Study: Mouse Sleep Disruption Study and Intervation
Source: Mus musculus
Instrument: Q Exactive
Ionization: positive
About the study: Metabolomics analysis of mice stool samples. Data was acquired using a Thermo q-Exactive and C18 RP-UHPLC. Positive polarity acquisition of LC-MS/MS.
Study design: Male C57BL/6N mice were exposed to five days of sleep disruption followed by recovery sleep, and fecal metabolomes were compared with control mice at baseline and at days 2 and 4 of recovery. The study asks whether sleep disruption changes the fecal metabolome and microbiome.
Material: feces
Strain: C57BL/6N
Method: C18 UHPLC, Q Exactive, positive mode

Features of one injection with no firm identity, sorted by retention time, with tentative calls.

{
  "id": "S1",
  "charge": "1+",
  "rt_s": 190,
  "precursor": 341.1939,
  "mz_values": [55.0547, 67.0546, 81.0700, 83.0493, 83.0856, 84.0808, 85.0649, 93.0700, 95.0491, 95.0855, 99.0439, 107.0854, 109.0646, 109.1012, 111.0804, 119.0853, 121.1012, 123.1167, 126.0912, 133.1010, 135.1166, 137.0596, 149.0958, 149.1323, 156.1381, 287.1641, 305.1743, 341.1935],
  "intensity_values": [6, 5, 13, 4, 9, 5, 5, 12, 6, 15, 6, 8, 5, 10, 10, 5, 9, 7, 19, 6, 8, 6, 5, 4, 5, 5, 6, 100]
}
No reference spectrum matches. No formula scored well. Neutral losses: 2 H2O to 305.1743. Small ions: 149.1323 C11H17+, 135.1166 C10H15+, 133.1010 C10H13+, 123.1167 C9H15+, 119.0853 C9H11+, 109.1012 C8H13+, 107.0854 C8H11+, 95.0855 C7H11+, 93.0700 C7H9+, 84.0808 C5H10N+, 83.0856 C6H11+, 83.0493 C5H7O+, 81.0700 C6H9+, 67.0546 C5H7+, 55.0547 C4H7+.

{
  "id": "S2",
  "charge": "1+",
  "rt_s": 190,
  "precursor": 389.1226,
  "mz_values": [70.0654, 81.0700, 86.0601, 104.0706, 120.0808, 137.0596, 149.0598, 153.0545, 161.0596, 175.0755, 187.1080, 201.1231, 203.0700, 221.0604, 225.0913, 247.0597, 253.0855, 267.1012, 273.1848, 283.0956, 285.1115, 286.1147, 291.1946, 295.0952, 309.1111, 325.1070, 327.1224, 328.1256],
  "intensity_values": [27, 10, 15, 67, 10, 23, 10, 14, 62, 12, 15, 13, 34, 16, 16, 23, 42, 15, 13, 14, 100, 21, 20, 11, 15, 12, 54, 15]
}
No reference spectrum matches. No formula scored well. Neutral losses: CH2O2 + H2O to 325.1070. Small ions: 120.0808 C8H10N+, 104.0706 C4H10NO2+, 86.0601 C4H8NO+, 81.0700 C6H9+, 70.0654 C4H8N+.

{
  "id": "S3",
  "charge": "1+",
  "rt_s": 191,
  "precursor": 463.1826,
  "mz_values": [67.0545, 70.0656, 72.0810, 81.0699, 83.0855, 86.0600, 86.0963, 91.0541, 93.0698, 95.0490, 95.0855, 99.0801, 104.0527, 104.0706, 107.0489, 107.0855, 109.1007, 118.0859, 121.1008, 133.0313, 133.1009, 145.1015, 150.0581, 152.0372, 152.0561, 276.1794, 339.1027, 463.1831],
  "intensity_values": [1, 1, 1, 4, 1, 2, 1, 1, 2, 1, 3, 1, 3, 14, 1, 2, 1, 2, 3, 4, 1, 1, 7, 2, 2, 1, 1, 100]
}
[M+Na]+ of C24H28N2O6; best candidate, uncertain: Diferuloyl putrescine, COc1cc(C=CC(=O)NCCCCNC(=O)C=Cc2ccc(O)c(OC)c2)ccc1O. A better scan would help confirm this. Estimated probability 0.56.
Candidates for C24H28N2O6 [M+Na]+, with the chance of each: Diferuloyl putrescine, COc1cc(C=CC(=O)NCCCCNC(=O)C=Cc2ccc(O)c(OC)c2)ccc1O, p=0.56; COc1ccc(C=CC(=O)NCCCCNC(=O)C=Cc2ccc(OC)c(O)c2)cc1O, p=0.04; something else, p=0.40
Peaks: 463.1831 C24H28N2NaO6+ precursor; 339.1027 C23H15O3+; 152.0561 C4H10NO5+; 145.1015 C11H13+; 133.1009 C10H13+; 118.0859 C5H12NO2+; 109.1007 C8H13+; 107.0855 C8H11+; 107.0489 C7H7O+; 104.0706 C4H10NO2+; 99.0801 C6H11O+; 95.0855 C7H11+; 95.0490 C6H7O+; 93.0698 C7H9+; 91.0541 C7H7+; 86.0963 C5H12N+; 86.0600 C4H8NO+; 83.0855 C6H11+; 81.0699 C6H9+; 72.0810 C4H10N+; 70.0656 C4H8N+; 67.0545 C5H7+

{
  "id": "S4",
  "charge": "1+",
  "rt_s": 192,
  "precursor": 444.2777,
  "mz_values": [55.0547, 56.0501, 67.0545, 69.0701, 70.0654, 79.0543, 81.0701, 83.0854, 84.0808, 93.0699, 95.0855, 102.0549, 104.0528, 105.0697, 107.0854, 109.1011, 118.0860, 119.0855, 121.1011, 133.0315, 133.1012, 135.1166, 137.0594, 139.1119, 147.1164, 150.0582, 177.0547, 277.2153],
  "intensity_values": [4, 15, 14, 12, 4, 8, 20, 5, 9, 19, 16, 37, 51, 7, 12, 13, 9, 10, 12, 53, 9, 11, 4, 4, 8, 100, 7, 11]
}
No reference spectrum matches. Candidate ion formulas, none certain: C23H42NO5S+ (score 0.65, explains 100%). If C23H42NO5S+: main product ions: 277.2153 C18H29O2+, 177.0547 C10H9O3+, 150.0582 C5H12NO2S+, 147.1164 C11H15+, 139.1119 C9H15O+, 137.0594 C8H9O2+, 135.1166 C10H15+, 133.1012 C10H13+, 133.0315 C5H9O2S+, 119.0855 C9H11+, 118.0860 C5H12NO2+, 109.1011 C8H13+, 107.0854 C8H11+, 105.0697 C8H9+, 104.0528 C4H10NS+, 102.0549 C4H8NO2+, 95.0855 C7H11+, 93.0699 C7H9+, 84.0808 C5H10N+, 83.0854 C6H11+, 81.0701 C6H9+, 79.0543 C6H7+, 70.0654 C4H8N+, 69.0701 C5H9+, 67.0545 C5H7+, 56.0501 C3H6N+, 55.0547 C4H7+.

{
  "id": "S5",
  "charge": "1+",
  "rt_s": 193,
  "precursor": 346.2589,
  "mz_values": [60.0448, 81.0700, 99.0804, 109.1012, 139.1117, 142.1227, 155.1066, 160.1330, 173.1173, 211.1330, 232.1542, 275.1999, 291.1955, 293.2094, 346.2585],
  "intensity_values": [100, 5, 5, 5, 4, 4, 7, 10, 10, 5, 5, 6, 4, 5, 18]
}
Ion formula probably C18H36NO5+. A better scan would help confirm this. Estimated probability 0.71.
Peaks: 346.2585 C18H36NO5+ precursor; 293.2094 C18H29O3+ (loss of 2 H2O + NH3); 275.1999 C18H27O2+ (loss of H9NO3); 232.1542 C11H22NO4+; 173.1173 C9H17O3+; 160.1330 C8H18NO2+; 155.1066 C9H15O2+; 142.1227 C8H16NO+; 139.1117 C9H15O+; 109.1012 C8H13+; 99.0804 C6H11O+; 81.0700 C6H9+; 60.0448 C2H6NO+

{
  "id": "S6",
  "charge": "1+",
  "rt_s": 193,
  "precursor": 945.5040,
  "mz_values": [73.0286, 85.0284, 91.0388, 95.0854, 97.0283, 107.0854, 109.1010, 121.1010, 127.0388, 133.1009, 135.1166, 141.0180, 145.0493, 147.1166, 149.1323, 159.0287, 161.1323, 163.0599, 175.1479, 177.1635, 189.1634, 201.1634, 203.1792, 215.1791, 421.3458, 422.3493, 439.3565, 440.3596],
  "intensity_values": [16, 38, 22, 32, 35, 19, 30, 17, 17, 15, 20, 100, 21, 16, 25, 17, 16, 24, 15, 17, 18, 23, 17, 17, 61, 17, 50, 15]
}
C47H77O19+; most likely C47H76O19 as [M+H]+. No structure assigned. Estimated probability 0.99.
Candidates for C47H76O19 [M+H]+, with the chance of each: Kudzusaponin SA2, CC1(C)CC2C3=CCC4C5(C)CCC(OC6OC(C(=O)O)C(O)C(O)C6OC6OC(CO)C(O)C(O)C6O)C(C)(CO)C5CCC4(C)C3(C)CCC2(C)C(OC2OCC(O)C(O)C2O)C1O, p=0.15; something else, p=0.85
Peaks: 439.3565 C30H47O2+; 421.3458 C30H45O+; 215.1791 C16H23+; 203.1792 C15H23+; 201.1634 C15H21+; 189.1634 C14H21+; 177.1635 C13H21+; 175.1479 C13H19+; 163.0599 C6H11O5+; 161.1323 C12H17+; 159.0287 C6H7O5+; 149.1323 C11H17+; 147.1166 C11H15+; 145.0493 C6H9O4+; 141.0180 C6H5O4+; 135.1166 C10H15+; 133.1009 C10H13+; 127.0388 C6H7O3+; 109.1010 C8H13+; 107.0854 C8H11+; 97.0283 C5H5O2+; 95.0854 C7H11+; 91.0388 C3H7O3+; 85.0284 C4H5O2+; 73.0286 C3H5O2+

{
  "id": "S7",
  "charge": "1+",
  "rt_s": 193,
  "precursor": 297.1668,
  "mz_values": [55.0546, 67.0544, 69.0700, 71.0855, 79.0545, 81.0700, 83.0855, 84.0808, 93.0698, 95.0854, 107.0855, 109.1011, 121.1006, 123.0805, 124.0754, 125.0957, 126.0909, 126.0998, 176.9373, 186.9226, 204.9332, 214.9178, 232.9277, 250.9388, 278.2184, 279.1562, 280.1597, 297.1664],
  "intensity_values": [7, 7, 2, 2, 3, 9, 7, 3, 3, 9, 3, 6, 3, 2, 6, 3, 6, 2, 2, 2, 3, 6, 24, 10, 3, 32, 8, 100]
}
C14H26NaO5+; most likely C14H26O5 as [M+Na]+. No structure assigned. Estimated probability 0.75.
Candidates for C14H26O5 [M+Na]+, with the chance of each: 5-hydroxytetradecanedioic acid, O=C(O)CCCCCCCCC(O)CCCC(=O)O, p=0.05; 7-hydroxytetradecanedioic acid, O=C(O)CCCCCCC(O)CCCCCC(=O)O, p=0.04; 3-hydroxytetradecanedioic acid, O=C(O)CCCCCCCCCCC(O)CC(=O)O, p=0.04; something else, p=0.87
Peaks: 297.1664 C14H26NaO5+ precursor; 279.1562 C14H24NaO4+ (loss of H2O); 125.0957 C8H13O+; 123.0805 C8H11O+; 109.1011 C8H13+; 107.0855 C8H11+; 95.0854 C7H11+; 93.0698 C7H9+; 83.0855 C6H11+; 81.0700 C6H9+; 79.0545 C6H7+; 71.0855 C5H11+; 69.0700 C5H9+; 67.0544 C5H7+; 55.0546 C4H7+

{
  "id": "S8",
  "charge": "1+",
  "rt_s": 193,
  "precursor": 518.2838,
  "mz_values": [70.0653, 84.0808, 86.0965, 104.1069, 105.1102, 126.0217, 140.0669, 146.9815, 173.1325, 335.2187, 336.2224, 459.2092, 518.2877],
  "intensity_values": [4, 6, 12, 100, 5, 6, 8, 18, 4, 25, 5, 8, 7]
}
C23H46NNaO8P+; most likely C23H46NO8P as [M+Na]+. No structure assigned. Likely class: Glycerophospholipids. Estimated probability 0.78.
Peaks: 518.2877 C23H46NNaO8P+ precursor; 459.2092 C20H37NaO8P+ (loss of C3H9N); 335.2187 C18H32NaO4+; 173.1325 C13H17+; 146.9815 C2H5NaO4P+; 104.1069 C5H14NO+; 86.0965 C5H12N+; 84.0808 C5H10N+; 70.0653 C4H8N+

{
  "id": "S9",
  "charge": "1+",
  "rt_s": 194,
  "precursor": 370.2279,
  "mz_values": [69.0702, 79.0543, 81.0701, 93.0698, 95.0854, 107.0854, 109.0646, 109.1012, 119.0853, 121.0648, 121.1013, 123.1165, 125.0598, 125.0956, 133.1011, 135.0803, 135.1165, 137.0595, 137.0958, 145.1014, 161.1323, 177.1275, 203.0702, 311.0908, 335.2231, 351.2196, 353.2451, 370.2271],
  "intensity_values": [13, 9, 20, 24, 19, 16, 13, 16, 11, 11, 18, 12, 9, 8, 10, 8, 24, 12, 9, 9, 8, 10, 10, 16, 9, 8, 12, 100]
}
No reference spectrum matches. No formula scored well. Small ions: 161.1323 C12H17+, 145.1014 C11H13+, 135.1165 C10H15+, 133.1011 C10H13+, 123.1165 C9H15+, 119.0853 C9H11+, 109.1012 C8H13+, 107.0854 C8H11+, 95.0854 C7H11+, 93.0698 C7H9+, 81.0701 C6H9+, 79.0543 C6H7+, 69.0702 C5H9+.

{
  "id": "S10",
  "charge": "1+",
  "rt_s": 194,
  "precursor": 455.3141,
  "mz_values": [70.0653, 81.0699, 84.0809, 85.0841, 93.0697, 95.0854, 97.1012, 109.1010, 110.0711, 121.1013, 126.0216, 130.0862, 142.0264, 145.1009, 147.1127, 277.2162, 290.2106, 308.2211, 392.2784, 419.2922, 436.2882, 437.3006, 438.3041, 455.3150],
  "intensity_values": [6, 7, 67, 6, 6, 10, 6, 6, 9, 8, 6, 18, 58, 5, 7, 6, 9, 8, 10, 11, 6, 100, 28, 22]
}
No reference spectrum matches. No formula scored well. Neutral losses: 2 H2O to 419.2922. Small ions: 145.1009 C11H13+, 109.1010 C8H13+, 97.1012 C7H13+, 95.0854 C7H11+, 93.0697 C7H9+, 84.0809 C5H10N+, 81.0699 C6H9+, 70.0653 C4H8N+.

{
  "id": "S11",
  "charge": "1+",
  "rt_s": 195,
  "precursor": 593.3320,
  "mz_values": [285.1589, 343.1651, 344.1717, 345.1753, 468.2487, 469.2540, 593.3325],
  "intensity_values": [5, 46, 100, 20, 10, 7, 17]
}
C33H45N4O6+; most likely C33H44N4O6 as [M+H]+. No structure assigned. Estimated probability 0.74.
Candidates for C33H44N4O6 [M+H]+, with the chance of each: CCC1=C(C)C(Cc2[nH]c(C=C3N=C(CC4NC(=O)C(C)C4CC)C(C)=C3CCC(=O)O)c(CCC(=O)O)c2C)NC1=O (in silico), p=0.16; something else, p=0.84
Peaks: 593.3325 C33H45N4O6+ precursor; 468.2487 C26H34N3O5+; 344.1717 C19H24N2O4+•; 343.1651 C19H23N2O4+; 285.1589 C17H21N2O2+

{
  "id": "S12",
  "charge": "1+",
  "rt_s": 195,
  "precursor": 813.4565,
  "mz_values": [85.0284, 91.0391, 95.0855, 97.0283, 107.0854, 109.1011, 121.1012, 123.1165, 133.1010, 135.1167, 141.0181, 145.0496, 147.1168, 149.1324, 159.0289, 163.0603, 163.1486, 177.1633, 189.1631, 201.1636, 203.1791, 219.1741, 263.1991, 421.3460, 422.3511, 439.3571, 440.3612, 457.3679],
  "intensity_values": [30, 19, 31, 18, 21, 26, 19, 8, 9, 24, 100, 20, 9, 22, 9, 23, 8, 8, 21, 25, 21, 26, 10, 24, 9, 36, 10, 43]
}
[M+H]+ of C42H68O15; a weak lead is Kudzusaponin SA1, CC1(C)CC2C3=CCC4C5(C)CCC(OC6OC(C(=O)O)C(O)C(O)C6OC6OC(CO)C(O)C(O)C6O)C(C)(CO)C5CCC4(C)C3(C)CCC2(C)C(O)C1O or something close to it. Estimated probability 0.52.
Candidates for C42H68O15 [M+H]+, with the chance of each: Kudzusaponin SA1, CC1(C)CC2C3=CCC4C5(C)CCC(OC6OC(C(=O)O)C(O)C(O)C6OC6OC(CO)C(O)C(O)C6O)C(C)(CO)C5CCC4(C)C3(C)CCC2(C)C(O)C1O, p=0.09; CC1(CO)CCC2(CO)C(O)CC3(C)C(=CCC4C5(C)CCC(OC6OC(C(=O)O)C(O)C(OC7OC(CO)C(O)C(O)C7O)C6O)C(C)(C)C5CCC43C)C2C1, p=0.05; something else, p=0.86
Peaks: 457.3679 C30H49O3+; 439.3571 C30H47O2+; 421.3460 C30H45O+; 263.1991 C17H27O2+; 219.1741 C15H23O+; 203.1791 C15H23+; 201.1636 C15H21+; 189.1631 C14H21+; 177.1633 C13H21+; 163.1486 C12H19+; 163.0603 C6H11O5+; 159.0289 C6H7O5+; 149.1324 C11H17+; 147.1168 C11H15+; 145.0496 C6H9O4+; 141.0181 C6H5O4+; 135.1167 C10H15+; 133.1010 C10H13+; 123.1165 C9H15+; 109.1011 C8H13+; 107.0854 C8H11+; 97.0283 C5H5O2+; 95.0855 C7H11+; 91.0391 C3H7O3+; 85.0284 C4H5O2+

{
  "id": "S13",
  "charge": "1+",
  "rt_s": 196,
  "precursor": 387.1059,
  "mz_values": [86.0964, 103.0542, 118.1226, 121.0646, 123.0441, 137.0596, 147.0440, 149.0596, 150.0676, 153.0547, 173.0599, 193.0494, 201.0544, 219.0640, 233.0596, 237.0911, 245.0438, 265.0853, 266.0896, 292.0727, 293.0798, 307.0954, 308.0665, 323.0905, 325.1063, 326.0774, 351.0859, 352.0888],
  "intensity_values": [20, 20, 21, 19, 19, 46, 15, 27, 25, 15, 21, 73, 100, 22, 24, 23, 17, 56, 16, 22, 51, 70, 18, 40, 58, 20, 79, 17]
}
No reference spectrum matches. No formula scored well. Neutral losses: 2 H2O to 351.0859, CH2O2 + H2O to 323.0905. Small ions: 153.0547 C8H9O3+, 118.1226 C6H16NO+, 103.0542 C8H7+, 86.0964 C5H12N+.

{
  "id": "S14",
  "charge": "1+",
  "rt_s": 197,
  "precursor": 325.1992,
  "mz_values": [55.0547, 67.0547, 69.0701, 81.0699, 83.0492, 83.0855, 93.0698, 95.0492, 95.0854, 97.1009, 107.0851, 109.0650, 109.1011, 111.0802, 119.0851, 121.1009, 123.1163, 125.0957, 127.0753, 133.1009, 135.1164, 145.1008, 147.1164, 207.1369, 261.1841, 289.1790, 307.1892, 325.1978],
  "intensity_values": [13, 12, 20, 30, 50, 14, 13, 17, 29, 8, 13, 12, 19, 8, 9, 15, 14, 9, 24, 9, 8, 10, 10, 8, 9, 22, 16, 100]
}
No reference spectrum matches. Candidate ion formulas, none certain: C18H29O5+ (score 0.85, explains 100%). If C18H29O5+: main product ions: 307.1892 C18H27O4+, 289.1790 C18H25O3+, 261.1841 C17H25O2+, 207.1369 C13H19O2+, 147.1164 C11H15+, 145.1008 C11H13+, 135.1164 C10H15+, 133.1009 C10H13+, 127.0753 C7H11O2+, 125.0957 C8H13O+, 123.1163 C9H15+, 119.0851 C9H11+, 111.0802 C7H11O+, 109.1011 C8H13+, 109.0650 C7H9O+, 107.0851 C8H11+, 97.1009 C7H13+, 95.0854 C7H11+, 95.0492 C6H7O+, 93.0698 C7H9+, 83.0855 C6H11+, 83.0492 C5H7O+, 81.0699 C6H9+, 69.0701 C5H9+, 67.0547 C5H7+, 55.0547 C4H7+. Neutral losses: H2O to 307.1892, 2 H2O to 289.1790, CH2O2 + H2O to 261.1841.

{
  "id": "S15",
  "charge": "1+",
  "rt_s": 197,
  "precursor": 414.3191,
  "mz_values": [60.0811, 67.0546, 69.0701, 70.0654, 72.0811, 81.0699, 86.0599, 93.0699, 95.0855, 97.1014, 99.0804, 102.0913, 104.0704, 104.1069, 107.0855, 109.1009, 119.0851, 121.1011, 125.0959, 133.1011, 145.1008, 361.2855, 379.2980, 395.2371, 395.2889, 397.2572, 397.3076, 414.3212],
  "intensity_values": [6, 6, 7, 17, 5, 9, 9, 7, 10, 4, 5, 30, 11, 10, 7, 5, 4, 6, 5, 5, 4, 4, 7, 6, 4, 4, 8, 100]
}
Ion formula probably C23H44NO5+. Estimated probability 0.50.
Peaks: 414.3212 C23H44NO5+ precursor; 145.1008 C11H13+; 133.1011 C10H13+; 125.0959 C8H13O+; 119.0851 C9H11+; 109.1009 C8H13+; 107.0855 C8H11+; 104.1069 C5H14NO+; 104.0704 C4H10NO2+; 102.0913 C5H12NO+; 99.0804 C6H11O+; 97.1014 C7H13+; 95.0855 C7H11+; 93.0699 C7H9+; 86.0599 C4H8NO+; 81.0699 C6H9+; 72.0811 C4H10N+; 70.0654 C4H8N+; 69.0701 C5H9+; 67.0546 C5H7+; 60.0811 C3H10N+

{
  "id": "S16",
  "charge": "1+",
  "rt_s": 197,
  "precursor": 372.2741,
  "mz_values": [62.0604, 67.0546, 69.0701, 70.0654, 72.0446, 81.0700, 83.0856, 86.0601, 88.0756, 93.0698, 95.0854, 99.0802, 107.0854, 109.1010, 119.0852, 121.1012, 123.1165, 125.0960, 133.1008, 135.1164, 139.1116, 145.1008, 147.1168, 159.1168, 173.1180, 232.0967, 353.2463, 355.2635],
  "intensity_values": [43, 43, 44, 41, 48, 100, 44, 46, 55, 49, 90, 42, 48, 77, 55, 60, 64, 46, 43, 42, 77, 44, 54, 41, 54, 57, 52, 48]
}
C20H38NO5+; most likely C20H37NO5 as [M+H]+. No structure assigned. Estimated probability 0.82.
Peaks: 173.1180 C9H17O3+; 159.1168 C12H15+; 147.1168 C11H15+; 145.1008 C11H13+; 139.1116 C9H15O+; 135.1164 C10H15+; 133.1008 C10H13+; 125.0960 C8H13O+; 123.1165 C9H15+; 119.0852 C9H11+; 109.1010 C8H13+; 107.0854 C8H11+; 99.0802 C6H11O+; 95.0854 C7H11+; 93.0698 C7H9+; 88.0756 C4H10NO+; 86.0601 C4H8NO+; 83.0856 C6H11+; 81.0700 C6H9+; 72.0446 C3H6NO+; 70.0654 C4H8N+; 69.0701 C5H9+; 67.0546 C5H7+; 62.0604 C2H8NO+

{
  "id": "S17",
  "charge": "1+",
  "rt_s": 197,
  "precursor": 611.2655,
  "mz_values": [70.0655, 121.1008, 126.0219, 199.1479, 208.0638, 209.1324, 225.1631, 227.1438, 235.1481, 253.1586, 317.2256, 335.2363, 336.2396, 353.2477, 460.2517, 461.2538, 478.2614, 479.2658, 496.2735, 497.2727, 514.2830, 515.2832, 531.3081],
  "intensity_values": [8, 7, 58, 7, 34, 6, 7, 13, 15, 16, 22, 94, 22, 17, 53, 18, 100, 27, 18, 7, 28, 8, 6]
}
C26H47N2O10S2+; most likely C26H43NO10S2 as [M+NH4]+. No structure assigned. Estimated probability 0.83.
Peaks: 531.3081 C26H47N2O7S+ (loss of SO3); 514.2830 C26H44NO7S+ (loss of H3NO3S); 496.2735 C23H46NO6S2+; 478.2614 C22H40NO10+; 227.1438 C16H19O+; 225.1631 C17H21+; 208.0638 C7H14NO4S+; 199.1479 C15H19+; 126.0219 C2H8NO3S+; 70.0655 C4H8N+

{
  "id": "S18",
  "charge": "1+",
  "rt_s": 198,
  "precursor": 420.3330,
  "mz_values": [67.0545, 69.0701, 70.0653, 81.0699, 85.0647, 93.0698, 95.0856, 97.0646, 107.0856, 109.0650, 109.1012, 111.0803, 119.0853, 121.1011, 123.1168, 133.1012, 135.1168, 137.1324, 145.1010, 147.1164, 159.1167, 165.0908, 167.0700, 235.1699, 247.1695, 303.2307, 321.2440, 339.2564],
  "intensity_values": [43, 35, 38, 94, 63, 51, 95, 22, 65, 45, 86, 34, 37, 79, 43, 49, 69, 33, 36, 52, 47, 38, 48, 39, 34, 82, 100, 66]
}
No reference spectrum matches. Candidate ion formulas, none certain: C22H46NO6+ (score 0.16, explains 91%). Small ions: 159.1167 C12H15+, 147.1164 C11H15+, 145.1010 C11H13+, 137.1324 C10H17+, 135.1168 C10H15+, 133.1012 C10H13+, 123.1168 C9H15+, 119.0853 C9H11+, 109.1012 C8H13+, 109.0650 C7H9O+, 107.0856 C8H11+, 95.0856 C7H11+, 93.0698 C7H9+, 81.0699 C6H9+, 70.0653 C4H8N+, 69.0701 C5H9+, 67.0545 C5H7+.

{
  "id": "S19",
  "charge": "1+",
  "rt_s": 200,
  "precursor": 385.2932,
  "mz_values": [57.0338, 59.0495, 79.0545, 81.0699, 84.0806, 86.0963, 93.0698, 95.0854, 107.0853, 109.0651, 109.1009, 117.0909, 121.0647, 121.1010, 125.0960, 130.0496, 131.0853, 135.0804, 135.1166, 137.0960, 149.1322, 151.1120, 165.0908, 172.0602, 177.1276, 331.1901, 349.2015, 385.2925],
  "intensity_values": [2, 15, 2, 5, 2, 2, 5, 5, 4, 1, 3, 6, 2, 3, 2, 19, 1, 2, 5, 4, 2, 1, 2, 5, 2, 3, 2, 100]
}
Ion formula probably C22H41O5+. A better scan would help confirm this. Estimated probability 0.70.
Peaks: 385.2925 C22H41O5+ precursor; 177.1276 C12H17O+; 165.0908 C10H13O2+; 151.1120 C10H15O+; 149.1322 C11H17+; 137.0960 C9H13O+; 135.1166 C10H15+; 135.0804 C9H11O+; 131.0853 C10H11+; 125.0960 C8H13O+; 121.0647 C8H9O+; 117.0909 C6H13O2+; 109.1009 C8H13+; 109.0651 C7H9O+; 107.0853 C8H11+; 95.0854 C7H11+; 93.0698 C7H9+; 81.0699 C6H9+; 79.0545 C6H7+; 59.0495 C3H7O+; 57.0338 C3H5O+
